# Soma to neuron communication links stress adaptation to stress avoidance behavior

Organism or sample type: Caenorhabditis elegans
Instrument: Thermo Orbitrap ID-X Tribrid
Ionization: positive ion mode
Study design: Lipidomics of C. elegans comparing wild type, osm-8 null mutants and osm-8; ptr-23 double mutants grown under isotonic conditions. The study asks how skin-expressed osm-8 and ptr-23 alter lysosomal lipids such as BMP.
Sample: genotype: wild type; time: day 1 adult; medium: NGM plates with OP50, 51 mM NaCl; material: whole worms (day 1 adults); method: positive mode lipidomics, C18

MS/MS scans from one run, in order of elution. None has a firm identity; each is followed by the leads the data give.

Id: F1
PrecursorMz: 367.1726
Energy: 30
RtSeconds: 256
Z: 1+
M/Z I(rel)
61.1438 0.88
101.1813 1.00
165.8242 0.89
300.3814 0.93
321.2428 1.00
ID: Composition C17H28NaO7+; not identified further. This ion alone may not settle the call. Much of the strong signal is not assigned to this ion. The spectrum may be mixed.

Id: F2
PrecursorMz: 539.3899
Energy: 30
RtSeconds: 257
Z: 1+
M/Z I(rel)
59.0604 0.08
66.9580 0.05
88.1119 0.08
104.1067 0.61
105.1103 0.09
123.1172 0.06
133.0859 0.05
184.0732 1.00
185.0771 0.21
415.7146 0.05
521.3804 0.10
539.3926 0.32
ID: Tentatively the lipid LPC 19:0 (C27H56NO7P, [M+H]+). The selected precursor is its M+1 isotope peak. Confidence 0.69.

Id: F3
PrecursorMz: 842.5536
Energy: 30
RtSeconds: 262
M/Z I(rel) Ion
184.0732 1.00 C5H15NO4P+
185.0767 0.03
ID: Ion formula probably C45H81NO11P+. Confidence 0.58. The spectrum may be mixed.

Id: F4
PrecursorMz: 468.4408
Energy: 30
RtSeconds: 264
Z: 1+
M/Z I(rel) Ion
50.0078 0.23
85.0284 1.00 C4H5O2+
88.1121 0.54 C5H14N+
89.0598 0.28
133.0866 0.33
420.0728 0.23
ID: Ion formula probably C29H58NO3+. A better scan would help confirm this. Confidence 0.88. The spectrum may be mixed.

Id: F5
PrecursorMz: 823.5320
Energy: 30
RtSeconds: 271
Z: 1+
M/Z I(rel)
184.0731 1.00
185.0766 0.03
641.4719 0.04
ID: Ion formula probably C45H77NO10P+.

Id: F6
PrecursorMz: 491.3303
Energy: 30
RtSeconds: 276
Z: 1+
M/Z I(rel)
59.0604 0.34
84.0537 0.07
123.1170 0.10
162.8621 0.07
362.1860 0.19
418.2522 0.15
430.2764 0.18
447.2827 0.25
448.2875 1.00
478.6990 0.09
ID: Composition C23H50NNaO6P+; not identified further. The selected precursor is its M+1 isotope peak. The spectrum may be mixed.

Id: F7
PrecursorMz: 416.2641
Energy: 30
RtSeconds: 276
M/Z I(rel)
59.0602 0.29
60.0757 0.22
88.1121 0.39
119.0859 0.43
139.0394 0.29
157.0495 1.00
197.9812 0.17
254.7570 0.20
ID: Small ions: 157.0495 C7H9O4+, 88.1121 C5H14N+, 59.0602 C2H7N2+. The spectrum may be mixed.

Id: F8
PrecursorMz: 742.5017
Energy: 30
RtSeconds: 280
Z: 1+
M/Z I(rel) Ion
107.9088 0.02
123.1155 0.03
176.9420 0.02
184.0731 1.00 C5H15NO4P+
461.4024 0.02
497.2488 0.02
742.4964 0.07 C40H73NO9P+ (precursor)
ID: Probably PC 32:4;O, C40H72NO9P, as [M+H]+. Confidence 0.75.

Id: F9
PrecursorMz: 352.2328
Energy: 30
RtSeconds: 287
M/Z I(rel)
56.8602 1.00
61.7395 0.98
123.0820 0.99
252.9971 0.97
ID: Ion formula probably C16H34NO7+. This ion alone may not settle the call. Much of the strong signal is not assigned to this ion.

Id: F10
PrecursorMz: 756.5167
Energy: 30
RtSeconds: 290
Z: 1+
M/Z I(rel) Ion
145.0497 0.04 C6H9O4+
156.8364 0.04
164.8324 0.04
169.2112 0.04
184.0733 1.00 C5H15NO4P+
756.5074 0.06 C41H75NO9P+ (precursor)
ID: Probably PS 35:2, C41H76NO10P, as [M+H-H2O]+. Confidence 0.72.

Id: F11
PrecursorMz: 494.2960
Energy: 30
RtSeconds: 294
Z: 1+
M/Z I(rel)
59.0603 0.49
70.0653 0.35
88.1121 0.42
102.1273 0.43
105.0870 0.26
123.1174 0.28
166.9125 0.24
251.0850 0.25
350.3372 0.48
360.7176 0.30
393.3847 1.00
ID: Small ions: 102.1273 C6H16N+, 88.1121 C5H14N+, 70.0653 C4H8N+, 59.0603 C2H7N2+. The spectrum may be mixed.

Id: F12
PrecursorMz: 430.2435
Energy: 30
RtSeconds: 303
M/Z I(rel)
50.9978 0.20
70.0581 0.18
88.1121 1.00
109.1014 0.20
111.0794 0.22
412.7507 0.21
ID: Small ions: 109.1014 C8H13+, 88.1121 C5H14N+. The spectrum may be mixed.

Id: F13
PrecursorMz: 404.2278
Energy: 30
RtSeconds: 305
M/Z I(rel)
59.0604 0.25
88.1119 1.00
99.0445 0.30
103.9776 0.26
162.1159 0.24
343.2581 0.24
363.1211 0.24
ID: Small ions: 88.1119 C5H14N+, 59.0604 C2H7N2+. The spectrum may be mixed.

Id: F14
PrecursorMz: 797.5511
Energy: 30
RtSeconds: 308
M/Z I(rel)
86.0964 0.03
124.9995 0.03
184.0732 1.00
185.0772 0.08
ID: Tentatively the lipid PC 36:5;O (C44H78NO9P, [M+H]+). The selected precursor is its M+1 isotope peak. Confidence 0.67.

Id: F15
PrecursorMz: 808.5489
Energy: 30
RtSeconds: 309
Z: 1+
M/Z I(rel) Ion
86.0965 0.04
184.0732 1.00 C5H15NO4P+
185.0768 0.13
ID: Ion formula probably C45H79NO9P+.

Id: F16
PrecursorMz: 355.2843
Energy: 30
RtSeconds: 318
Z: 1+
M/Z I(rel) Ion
57.0698 0.58 C4H9+
113.0228 1.00 C5H5O3+
131.0344 0.64 C5H7O4+
184.4320 0.51
221.4967 0.50
302.5419 0.51
ID: Ion C21H39O4+, likely [M+H]+ of C21H38O4; structure open. Class: Fatty Acyls. Confidence 0.97. The spectrum may be mixed.

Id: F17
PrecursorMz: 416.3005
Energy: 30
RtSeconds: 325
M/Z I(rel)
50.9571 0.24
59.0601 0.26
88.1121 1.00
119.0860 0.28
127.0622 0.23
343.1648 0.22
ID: Formula candidates: C22H42NO6+ 0.43. Small ions: 88.1121 C5H14N+, 59.0601 C2H7N2+. The spectrum may be mixed.

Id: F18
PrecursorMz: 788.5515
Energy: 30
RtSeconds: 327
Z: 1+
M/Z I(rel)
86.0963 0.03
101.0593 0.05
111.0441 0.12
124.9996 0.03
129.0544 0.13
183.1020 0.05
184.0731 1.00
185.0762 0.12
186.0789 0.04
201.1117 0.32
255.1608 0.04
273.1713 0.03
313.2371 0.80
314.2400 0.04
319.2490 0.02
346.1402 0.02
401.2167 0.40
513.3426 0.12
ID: Small ions: 129.0544 C6H9O3+, 111.0441 C6H7O2+.

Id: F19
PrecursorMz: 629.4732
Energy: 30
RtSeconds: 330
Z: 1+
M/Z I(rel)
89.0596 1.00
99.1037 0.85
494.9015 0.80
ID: Ion formula probably C34H65N2O8+. This ion alone may not settle the call. Confidence 0.83.

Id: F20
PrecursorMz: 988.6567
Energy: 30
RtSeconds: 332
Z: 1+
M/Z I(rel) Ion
111.0442 0.22 C6H7O2+
129.0548 0.24 C6H9O3+
183.1026 0.07
201.1121 0.61 C10H17O4+
255.1604 0.07
313.2370 1.00 C18H33O4+
401.2167 0.66 C20H33O8+
513.3439 0.17 C31H47NO5+•
601.3231 0.12
ID: Ion formula probably C52H94NO16+. Confidence 0.64.

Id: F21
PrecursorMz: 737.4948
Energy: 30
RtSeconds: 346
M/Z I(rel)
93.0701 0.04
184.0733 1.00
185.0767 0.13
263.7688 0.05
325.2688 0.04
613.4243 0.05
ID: Ion formula probably C41H71NO8P+.

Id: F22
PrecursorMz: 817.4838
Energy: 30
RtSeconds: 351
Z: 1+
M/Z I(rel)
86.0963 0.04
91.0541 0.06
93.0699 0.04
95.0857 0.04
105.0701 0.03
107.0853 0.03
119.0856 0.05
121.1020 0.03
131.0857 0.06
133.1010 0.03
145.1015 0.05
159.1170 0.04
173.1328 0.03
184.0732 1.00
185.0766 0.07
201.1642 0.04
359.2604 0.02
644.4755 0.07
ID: Small ions: 131.0857 C10H11+, 91.0541 C7H7+.

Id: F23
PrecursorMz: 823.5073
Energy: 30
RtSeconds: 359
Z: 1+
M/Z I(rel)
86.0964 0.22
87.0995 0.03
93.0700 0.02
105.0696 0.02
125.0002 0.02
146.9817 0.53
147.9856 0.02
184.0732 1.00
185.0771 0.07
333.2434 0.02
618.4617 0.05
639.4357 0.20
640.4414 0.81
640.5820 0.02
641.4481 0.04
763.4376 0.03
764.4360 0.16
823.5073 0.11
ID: Composition C46H74NNaO8P+; not identified further. Class: Glycerophospholipids. The selected precursor is its M+1 isotope peak. Confidence 0.96.

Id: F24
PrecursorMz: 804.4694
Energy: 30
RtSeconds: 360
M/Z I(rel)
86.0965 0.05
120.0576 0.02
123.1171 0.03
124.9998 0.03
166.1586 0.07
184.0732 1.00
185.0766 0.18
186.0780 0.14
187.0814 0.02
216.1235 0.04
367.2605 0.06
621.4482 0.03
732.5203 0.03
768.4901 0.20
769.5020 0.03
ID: Small ions: 166.1586 C11H20N+. The spectrum may be mixed.

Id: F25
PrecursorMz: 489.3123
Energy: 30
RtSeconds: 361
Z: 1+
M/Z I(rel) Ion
52.9618 0.16
88.1119 0.19
321.1250 0.40 C17H22O4P+
377.1871 1.00 C21H30O4P+
ID: Ion C29H46O4P+, likely [M+H]+ of C29H45O4P; structure open. A better scan would help confirm this. Confidence 0.85.
Candidates for C29H45O4P [M+H]+, with the chance of each: 33% bis(2,4-ditert-butylphenyl) methyl phosphate, COP(=O)(Oc1ccc(C(C)(C)C)cc1C(C)(C)C)Oc1ccc(C(C)(C)C)cc1C(C)(C)C; 67% none of these
